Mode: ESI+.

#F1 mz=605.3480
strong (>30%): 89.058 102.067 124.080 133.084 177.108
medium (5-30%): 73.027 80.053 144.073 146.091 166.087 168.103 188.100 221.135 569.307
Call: Fragments with one fitting formula: 89.058 C4H9O2+, 73.027 C3H5O2+. Commonly read as 89.058 (polyethylene glycol unit), though other structures fit. Observed at 4.6 min.

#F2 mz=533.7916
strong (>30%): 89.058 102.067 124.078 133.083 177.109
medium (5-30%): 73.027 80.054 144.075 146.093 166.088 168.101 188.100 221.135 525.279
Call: Fragments with one fitting formula: 144.075 C5H10N3O2+, 89.058 C4H9O2+, 73.027 C3H5O2+. Commonly read as 89.058 (polyethylene glycol unit), though other structures fit. Observed at 4.5 min.

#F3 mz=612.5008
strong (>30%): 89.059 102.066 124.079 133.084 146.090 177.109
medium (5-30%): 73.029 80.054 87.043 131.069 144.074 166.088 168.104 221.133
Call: Tentative composition C32H70NO9+. Some main peaks are unassigned, so the spectrum may be mixed. Observed at 5.0 min.

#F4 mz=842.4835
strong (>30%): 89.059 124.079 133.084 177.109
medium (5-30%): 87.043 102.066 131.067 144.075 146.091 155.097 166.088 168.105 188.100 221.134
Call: Fragments with one fitting formula: 144.075 C5H10N3O2+, 89.059 C4H9O2+, 87.043 C4H7O2+. Commonly read as 89.059 (polyethylene glycol unit), though other structures fit. Observed at 4.8 min.

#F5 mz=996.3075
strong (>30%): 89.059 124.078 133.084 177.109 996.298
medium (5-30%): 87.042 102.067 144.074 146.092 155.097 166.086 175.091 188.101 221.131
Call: Fragments with one fitting formula: 89.059 C4H9O2+, 87.042 C4H7O2+. Commonly read as 89.059 (polyethylene glycol unit), though other structures fit. Observed at 4.9 min.

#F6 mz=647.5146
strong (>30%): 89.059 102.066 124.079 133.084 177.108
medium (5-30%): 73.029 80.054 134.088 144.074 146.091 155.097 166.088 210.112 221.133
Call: Fragments with one fitting formula: 89.059 C4H9O2+, 73.029 C3H5O2+. Commonly read as 89.059 (polyethylene glycol unit), though other structures fit. Observed at 5.0 min.

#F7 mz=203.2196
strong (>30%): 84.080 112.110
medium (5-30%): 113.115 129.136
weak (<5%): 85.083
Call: [M+H]+ of C10H26N4, probably Spermine, NCCCNCCCCNCCCN. Some main peaks are unassigned, so the spectrum may be mixed. Observed at 0.2 min.

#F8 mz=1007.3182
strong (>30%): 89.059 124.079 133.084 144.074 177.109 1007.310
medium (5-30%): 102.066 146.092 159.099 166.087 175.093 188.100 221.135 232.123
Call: Fragments with one fitting formula: 89.059 C4H9O2+. Commonly read as 89.059 (polyethylene glycol unit), though other structures fit. Observed at 4.9 min.

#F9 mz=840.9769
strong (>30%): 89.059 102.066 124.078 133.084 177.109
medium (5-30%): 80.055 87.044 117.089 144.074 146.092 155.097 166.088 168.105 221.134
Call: Fragments with one fitting formula: 89.059 C4H9O2+, 87.044 C4H7O2+. Commonly read as 89.059 (polyethylene glycol unit), though other structures fit. Observed at 4.8 min.

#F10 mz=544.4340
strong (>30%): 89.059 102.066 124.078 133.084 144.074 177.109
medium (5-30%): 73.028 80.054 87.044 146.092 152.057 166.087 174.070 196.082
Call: Fragments with one fitting formula: 89.059 C4H9O2+, 87.044 C4H7O2+, 73.028 C3H5O2+. Commonly read as 89.059 (polyethylene glycol unit), though other structures fit. Observed at 4.9 min.

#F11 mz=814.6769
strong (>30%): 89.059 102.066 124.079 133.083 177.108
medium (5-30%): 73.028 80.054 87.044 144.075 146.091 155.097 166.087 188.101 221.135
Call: Tentative composition C47H92NO9+. Some main peaks are unassigned, so the spectrum may be mixed. Observed at 4.9 min.

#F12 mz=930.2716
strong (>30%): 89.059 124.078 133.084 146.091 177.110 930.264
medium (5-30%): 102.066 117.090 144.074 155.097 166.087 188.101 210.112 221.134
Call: Fragments with one fitting formula: 89.059 C4H9O2+. Commonly read as 89.059 (polyethylene glycol unit), though other structures fit. Observed at 4.9 min.

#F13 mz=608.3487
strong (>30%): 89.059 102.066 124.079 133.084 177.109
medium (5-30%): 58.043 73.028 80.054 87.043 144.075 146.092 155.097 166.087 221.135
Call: Fragments with one fitting formula: 144.075 C5H10N3O2+, 89.059 C4H9O2+, 87.043 C4H7O2+, 73.028 C3H5O2+. Commonly read as 89.059 (polyethylene glycol unit), though other structures fit. Observed at 4.8 min.

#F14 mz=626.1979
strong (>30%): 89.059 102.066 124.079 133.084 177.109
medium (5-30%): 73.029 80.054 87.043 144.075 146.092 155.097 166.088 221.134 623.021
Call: Fragments with one fitting formula: 144.075 C5H10N3O2+, 89.059 C4H9O2+, 87.043 C4H7O2+, 73.029 C3H5O2+. Commonly read as 89.059 (polyethylene glycol unit), though other structures fit. Observed at 4.9 min.

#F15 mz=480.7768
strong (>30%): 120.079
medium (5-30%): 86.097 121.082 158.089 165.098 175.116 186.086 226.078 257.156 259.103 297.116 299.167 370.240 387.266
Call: Fragments with one fitting formula: 86.097 C5H12N+. Observed at 3.3 min.

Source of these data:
Species: Homo sapiens
Acquired on: impact
Run details: clinical group: inflammatory bowel disease; material: intestinal biopsy
MassIVE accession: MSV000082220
